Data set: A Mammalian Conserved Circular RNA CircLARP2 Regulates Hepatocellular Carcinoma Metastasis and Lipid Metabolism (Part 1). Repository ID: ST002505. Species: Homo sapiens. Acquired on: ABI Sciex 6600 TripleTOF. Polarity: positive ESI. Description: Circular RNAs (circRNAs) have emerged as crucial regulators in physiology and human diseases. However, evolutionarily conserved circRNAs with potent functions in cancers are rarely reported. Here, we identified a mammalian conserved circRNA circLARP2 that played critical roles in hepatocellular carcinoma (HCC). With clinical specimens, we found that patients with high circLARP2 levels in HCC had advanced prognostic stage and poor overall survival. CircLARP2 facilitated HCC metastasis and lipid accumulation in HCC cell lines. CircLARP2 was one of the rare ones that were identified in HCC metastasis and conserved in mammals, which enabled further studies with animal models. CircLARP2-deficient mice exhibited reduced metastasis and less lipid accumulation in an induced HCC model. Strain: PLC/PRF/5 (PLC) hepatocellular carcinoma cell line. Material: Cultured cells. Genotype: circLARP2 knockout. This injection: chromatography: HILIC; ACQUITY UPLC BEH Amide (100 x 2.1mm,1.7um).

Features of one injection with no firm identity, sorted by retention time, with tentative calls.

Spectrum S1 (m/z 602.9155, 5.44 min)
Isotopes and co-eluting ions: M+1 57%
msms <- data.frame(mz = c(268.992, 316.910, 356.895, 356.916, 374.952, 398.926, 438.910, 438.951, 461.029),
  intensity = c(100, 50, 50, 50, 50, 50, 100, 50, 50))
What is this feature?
Likely inorganic or metal-containing ion. Estimated probability 0.65.

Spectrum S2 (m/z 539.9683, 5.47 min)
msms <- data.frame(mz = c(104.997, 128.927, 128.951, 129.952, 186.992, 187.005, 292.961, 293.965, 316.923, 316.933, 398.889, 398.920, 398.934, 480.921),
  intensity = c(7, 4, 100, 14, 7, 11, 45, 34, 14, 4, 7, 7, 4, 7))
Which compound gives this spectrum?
Likely inorganic or metal-containing ion. Estimated probability 0.80.

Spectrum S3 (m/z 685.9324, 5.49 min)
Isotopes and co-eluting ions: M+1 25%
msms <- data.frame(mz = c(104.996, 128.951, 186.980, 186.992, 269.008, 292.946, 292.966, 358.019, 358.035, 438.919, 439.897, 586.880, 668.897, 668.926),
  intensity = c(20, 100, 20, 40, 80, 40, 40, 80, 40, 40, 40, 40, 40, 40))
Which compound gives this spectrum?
Likely inorganic or metal-containing ion. Estimated probability 0.65.

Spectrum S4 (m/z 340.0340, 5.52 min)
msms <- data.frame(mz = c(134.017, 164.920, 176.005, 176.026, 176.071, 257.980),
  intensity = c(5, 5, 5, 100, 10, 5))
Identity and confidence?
Unknown.

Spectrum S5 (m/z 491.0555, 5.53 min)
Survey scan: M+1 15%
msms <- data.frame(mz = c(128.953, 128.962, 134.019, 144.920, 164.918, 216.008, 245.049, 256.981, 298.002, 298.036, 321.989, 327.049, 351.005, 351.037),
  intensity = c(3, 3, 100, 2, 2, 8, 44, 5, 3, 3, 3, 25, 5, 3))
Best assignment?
Ranked ion formulas (unconfirmed): C12H21N4O13P2+ (score 0.31, explains 97%).

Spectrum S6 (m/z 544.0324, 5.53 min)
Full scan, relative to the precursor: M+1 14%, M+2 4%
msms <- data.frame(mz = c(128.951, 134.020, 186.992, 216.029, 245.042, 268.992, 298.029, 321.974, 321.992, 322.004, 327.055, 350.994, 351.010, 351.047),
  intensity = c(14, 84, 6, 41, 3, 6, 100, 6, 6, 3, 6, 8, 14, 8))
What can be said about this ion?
Ranked ion formulas (unconfirmed): C15H20N3O15P2+ (score 0.40, explains 97%).

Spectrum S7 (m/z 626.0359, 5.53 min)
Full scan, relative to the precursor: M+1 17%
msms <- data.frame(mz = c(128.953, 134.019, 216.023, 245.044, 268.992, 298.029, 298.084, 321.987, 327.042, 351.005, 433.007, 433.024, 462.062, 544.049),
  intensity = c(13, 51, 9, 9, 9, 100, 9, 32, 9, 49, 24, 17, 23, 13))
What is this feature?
Ranked ion formulas (unconfirmed): C19H22N3O17P2+ (score 0.26, explains 100%).

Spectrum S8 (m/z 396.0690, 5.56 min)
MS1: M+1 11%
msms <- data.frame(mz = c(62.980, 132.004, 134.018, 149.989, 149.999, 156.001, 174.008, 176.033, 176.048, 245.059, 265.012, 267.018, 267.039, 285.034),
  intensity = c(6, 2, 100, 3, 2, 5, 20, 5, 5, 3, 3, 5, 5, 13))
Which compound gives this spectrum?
Ranked ion formulas (unconfirmed): C12H18N3O10S+ (score 0.08, explains 94%).

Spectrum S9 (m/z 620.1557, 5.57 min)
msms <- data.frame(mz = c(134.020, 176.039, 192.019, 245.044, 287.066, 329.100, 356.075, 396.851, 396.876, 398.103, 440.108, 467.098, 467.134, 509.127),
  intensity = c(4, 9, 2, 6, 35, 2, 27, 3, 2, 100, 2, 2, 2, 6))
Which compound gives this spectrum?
Ranked ion formulas (unconfirmed): C21H35NO18P+ (score 0.23, explains 93%).

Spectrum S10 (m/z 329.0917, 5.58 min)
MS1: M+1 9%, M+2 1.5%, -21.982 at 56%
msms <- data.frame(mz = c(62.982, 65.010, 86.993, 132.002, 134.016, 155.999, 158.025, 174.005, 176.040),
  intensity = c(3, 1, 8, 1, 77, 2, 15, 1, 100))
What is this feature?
Ranked ion formulas (unconfirmed): C15H18N2NaO3S+ (score 0.11, explains 95%).

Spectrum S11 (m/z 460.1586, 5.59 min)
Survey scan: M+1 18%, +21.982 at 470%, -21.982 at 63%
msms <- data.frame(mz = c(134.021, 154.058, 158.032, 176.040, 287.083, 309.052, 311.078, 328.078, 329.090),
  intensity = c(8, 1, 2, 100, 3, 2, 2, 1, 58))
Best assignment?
No confident match or formula.

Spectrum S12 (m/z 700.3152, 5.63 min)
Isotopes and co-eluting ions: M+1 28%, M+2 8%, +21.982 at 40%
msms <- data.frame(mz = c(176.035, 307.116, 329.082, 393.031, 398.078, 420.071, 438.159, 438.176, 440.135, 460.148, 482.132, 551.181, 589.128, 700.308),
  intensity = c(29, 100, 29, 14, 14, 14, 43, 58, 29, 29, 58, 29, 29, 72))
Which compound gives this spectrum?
Ranked ion formulas (unconfirmed): C33H50NO15+ (score 0.26, explains 80%).

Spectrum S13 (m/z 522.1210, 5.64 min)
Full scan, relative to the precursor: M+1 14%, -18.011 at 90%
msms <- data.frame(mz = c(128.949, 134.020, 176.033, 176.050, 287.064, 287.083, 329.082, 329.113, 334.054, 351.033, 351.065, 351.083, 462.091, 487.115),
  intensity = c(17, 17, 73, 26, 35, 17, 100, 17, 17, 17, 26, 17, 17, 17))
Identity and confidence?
No annotation.

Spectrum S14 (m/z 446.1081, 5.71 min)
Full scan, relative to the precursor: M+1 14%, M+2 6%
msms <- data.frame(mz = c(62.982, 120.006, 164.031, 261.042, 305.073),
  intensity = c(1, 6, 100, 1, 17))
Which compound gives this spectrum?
Ranked ion formulas (unconfirmed): C21H20NO10+ (score 0.24, explains 94%).

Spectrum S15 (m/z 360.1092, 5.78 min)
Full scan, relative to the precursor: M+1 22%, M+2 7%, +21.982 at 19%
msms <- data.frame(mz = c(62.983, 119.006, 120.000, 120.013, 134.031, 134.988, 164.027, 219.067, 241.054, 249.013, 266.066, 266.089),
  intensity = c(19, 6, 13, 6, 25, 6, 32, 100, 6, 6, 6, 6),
  annotation = c("C2NaO+", NA, NA, "C3H6NO2S+", NA, "C5H4NaOS+", "C7H6N3S+", NA, "C12H9N4S+", NA, NA, "C13H13N3NaO2+"))
Identity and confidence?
Ion formula probably C14H19N5NaO3S+. This ion alone may not settle the call. Estimated probability 0.69.

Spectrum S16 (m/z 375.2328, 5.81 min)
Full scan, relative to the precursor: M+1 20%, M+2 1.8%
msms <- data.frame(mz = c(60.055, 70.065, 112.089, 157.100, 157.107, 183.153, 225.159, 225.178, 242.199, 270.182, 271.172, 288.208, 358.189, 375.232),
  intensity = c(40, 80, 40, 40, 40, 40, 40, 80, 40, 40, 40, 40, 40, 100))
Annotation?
By mass alone: 70.065 C4H8N+.

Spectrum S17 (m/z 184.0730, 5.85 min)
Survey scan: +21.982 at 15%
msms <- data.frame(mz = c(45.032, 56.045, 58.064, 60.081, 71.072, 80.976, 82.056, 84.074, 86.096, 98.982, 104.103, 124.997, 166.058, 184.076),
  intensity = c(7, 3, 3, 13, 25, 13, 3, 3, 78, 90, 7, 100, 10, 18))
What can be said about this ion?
The ion is C5H15NO4P+. A better scan would help confirm this. Much of the strong signal is not assigned to this ion.

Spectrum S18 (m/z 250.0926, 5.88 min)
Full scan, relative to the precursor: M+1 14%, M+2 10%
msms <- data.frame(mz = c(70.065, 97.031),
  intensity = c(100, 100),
  annotation = c("C4H8N+", NA))
Which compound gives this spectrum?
The ion is C10H12N5O3+. Possibly formed in the source. Estimated probability 0.98.

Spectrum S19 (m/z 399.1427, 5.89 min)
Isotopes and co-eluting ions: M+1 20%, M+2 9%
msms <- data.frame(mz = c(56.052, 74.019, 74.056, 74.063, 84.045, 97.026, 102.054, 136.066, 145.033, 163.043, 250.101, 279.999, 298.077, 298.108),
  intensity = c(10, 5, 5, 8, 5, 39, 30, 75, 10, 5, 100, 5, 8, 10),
  annotation = c(NA, NA, NA, NA, "C4H6NO+", NA, "C4H8NO2+", NA, "C6H9O2S+", "C6H11O3S+", "C12H16N3OS+", NA, NA, NA))
Identity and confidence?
The ion is C15H23N6O5S+. A better scan would help confirm this. Estimated probability 0.98.

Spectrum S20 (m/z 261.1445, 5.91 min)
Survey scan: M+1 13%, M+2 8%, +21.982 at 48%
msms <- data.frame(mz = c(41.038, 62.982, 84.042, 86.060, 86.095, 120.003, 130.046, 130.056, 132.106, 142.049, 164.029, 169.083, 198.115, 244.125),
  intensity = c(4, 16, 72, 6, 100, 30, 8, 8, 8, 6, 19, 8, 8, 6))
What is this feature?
[M+H]+ of C11H20N2O5; a weak lead is gamma-Glutamylleucine, CC(C)CC(NC(=O)CCC(N)C(=O)O)C(=O)O or something close to it.

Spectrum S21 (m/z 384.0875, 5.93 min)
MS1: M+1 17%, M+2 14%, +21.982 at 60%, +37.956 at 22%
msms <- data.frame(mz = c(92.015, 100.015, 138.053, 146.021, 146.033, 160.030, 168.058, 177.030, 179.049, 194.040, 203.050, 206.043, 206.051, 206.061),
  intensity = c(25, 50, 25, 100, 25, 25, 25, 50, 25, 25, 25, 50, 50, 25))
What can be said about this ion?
Ranked ion formulas (unconfirmed): C12H22N3O7S2+ (score 0.18, explains 100%).

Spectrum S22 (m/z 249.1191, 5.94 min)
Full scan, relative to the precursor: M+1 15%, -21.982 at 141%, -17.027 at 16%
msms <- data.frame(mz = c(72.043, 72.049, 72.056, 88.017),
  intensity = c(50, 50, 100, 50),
  annotation = c("C3H6NO+", NA, NA, NA))
Identity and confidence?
Likely formula C11H18N2O3 ([M+Na]+, ion C11H18N2NaO3+). Class: Carboxylic acids and derivatives. This ion alone may not settle the call. Estimated probability 0.89.

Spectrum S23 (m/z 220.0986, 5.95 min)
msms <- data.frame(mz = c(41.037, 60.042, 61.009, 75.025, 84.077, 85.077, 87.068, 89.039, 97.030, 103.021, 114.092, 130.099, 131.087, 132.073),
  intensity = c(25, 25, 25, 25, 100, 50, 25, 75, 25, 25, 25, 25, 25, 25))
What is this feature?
By mass alone: 89.039 C7H5+, 85.077 C4H9N2+. The spectrum may be mixed.

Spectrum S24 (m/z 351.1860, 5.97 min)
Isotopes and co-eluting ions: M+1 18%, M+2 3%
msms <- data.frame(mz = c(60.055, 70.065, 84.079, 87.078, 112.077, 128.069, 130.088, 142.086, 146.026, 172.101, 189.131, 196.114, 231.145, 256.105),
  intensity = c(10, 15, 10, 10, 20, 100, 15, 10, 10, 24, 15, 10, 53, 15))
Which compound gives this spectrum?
By mass alone: 84.079 C5H10N+, 70.065 C4H8N+.

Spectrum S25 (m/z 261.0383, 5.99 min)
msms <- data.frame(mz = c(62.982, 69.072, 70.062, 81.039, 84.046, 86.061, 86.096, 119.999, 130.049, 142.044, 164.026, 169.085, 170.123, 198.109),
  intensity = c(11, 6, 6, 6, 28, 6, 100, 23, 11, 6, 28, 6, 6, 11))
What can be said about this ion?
By mass alone: 86.061 C4H8NO+. The spectrum may be mixed.

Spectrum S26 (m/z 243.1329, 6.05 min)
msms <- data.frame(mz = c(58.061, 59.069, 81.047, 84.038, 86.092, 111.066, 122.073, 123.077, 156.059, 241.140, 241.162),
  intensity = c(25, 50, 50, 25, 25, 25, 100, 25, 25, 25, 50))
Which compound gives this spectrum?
Ion formula probably C11H19N2O4+. This ion alone may not settle the call. Much of the strong signal is not assigned to this ion. The spectrum may be mixed.

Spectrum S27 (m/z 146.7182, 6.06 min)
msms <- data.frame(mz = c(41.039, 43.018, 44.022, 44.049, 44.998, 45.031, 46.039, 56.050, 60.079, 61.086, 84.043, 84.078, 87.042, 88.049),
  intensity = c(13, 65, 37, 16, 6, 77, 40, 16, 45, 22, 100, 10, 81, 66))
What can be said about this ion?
Unassigned.

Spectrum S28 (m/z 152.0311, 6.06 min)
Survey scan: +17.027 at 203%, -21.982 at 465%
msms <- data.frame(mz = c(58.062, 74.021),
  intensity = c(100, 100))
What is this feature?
Ion formula probably C5H7NNaO3+. This ion alone may not settle the call.

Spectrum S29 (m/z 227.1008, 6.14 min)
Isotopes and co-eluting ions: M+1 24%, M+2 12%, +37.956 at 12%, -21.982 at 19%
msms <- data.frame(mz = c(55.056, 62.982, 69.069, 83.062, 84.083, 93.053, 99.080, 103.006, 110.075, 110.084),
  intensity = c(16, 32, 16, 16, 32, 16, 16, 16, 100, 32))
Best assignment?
By mass alone: 93.053 C3H9O3+, 69.069 C5H9+.
